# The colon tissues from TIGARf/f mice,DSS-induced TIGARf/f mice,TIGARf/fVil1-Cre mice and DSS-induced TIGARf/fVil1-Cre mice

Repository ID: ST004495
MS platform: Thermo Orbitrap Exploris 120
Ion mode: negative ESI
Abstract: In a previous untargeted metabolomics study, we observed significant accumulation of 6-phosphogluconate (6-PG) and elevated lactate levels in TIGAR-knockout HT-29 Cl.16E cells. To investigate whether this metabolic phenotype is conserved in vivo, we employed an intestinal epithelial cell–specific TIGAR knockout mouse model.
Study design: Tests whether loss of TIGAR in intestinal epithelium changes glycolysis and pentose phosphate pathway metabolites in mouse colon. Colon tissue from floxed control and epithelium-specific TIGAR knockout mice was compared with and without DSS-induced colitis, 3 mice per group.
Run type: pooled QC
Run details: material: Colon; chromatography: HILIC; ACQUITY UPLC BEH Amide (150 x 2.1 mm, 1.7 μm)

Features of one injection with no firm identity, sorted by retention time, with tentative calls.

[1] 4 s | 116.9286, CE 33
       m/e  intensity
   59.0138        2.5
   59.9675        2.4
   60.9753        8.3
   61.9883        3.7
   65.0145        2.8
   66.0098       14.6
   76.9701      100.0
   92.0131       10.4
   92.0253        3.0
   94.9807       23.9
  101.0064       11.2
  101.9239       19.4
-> Likely inorganic or metal-containing ion. (p = 0.80)

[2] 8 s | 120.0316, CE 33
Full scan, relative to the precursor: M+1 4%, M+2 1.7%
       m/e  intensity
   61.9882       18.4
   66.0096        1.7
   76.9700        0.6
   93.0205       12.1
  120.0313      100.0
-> Losses from the precursor: HCN to 93.0205. Composition C4H2N5-; not identified further.

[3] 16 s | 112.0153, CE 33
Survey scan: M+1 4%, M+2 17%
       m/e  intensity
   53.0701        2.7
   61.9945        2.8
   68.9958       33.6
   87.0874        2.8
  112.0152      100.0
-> Ion C3H2N3O2-, likely [M-H]- of C3H3N3O2; structure open.

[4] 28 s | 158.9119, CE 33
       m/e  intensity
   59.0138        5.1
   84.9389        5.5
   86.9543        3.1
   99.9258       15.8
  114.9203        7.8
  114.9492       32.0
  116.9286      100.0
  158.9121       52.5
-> Likely inorganic or metal-containing ion. (p = 0.80) The spectrum may be mixed.

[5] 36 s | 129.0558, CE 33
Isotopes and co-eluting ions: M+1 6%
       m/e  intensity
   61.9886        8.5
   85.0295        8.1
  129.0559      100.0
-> Composition C6H9O3-; not identified further. A better scan would help confirm this.

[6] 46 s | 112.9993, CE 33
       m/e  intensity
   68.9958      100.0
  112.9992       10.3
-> Ion C3HN2O3-, likely [M-H]- of C3H2N2O3; structure open. Some main peaks are unassigned, so the spectrum may be mixed. The spectrum may be mixed.

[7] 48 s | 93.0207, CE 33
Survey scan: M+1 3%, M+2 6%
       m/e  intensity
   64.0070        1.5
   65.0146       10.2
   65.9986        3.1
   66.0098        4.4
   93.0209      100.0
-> Losses from the precursor: HCN to 66.0098. Ion C3HN4-, likely [M-H]- of C3H2N4; structure open.

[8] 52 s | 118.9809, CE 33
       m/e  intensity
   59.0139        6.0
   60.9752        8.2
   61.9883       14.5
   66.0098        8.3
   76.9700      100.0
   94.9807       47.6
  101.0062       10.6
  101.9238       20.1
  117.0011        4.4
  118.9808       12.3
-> Losses from the precursor: C2H2O to 76.9700. Peaks explained: 76.9700 CHO2S-, 60.9752 CHOS-, 59.0139 C2H3O2-. Best ion formula, uncertain: C3H3O3S-. (p = 0.78) The spectrum may be mixed.

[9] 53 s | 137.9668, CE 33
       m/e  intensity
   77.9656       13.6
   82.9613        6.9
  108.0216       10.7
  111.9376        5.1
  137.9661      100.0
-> Likely inorganic or metal-containing ion. (p = 0.65) The spectrum may be mixed.

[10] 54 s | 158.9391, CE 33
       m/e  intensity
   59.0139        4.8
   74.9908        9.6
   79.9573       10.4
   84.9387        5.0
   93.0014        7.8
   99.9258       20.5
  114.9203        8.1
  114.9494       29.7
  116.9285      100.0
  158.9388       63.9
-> Likely inorganic or metal-containing ion. (p = 0.80)

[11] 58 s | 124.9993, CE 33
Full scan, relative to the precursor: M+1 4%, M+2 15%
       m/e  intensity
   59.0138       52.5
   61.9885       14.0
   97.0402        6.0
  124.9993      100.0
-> Best ion formula, uncertain: C4HN2O3-.

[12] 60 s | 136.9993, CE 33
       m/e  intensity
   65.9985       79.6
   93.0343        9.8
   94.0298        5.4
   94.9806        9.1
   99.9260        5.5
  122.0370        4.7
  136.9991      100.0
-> Ion C5HN2O3-, likely [M-H]- of C5H2N2O3; structure open. (p = 0.89) The spectrum may be mixed.

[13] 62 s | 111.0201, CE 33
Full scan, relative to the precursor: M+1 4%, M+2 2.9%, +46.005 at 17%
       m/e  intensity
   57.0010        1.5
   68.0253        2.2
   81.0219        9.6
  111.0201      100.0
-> Ion C4H3N2O2-, likely [M-H]- of C4H4N2O2; structure open.

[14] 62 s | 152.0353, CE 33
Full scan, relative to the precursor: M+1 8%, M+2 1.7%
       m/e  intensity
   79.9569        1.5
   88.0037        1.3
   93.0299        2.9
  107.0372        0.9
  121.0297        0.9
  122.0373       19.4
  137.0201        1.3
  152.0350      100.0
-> Ion C7H6NO3-, likely [M-H]- of C7H7NO3; structure open.

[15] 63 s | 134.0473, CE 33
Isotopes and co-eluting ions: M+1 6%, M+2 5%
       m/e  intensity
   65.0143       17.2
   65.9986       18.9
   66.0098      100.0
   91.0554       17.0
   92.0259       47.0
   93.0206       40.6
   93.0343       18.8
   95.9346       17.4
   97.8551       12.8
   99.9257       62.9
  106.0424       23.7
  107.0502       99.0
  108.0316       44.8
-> Composition C5H4N5-; not identified further. A better scan would help confirm this.

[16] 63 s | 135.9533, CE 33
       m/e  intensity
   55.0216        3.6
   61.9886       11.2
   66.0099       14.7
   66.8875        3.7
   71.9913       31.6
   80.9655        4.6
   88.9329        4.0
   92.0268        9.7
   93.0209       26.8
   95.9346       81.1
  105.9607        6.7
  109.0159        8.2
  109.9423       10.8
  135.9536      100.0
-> Best ion formula, uncertain: C2H2NO2S2-. (p = 0.55) The spectrum may be mixed.
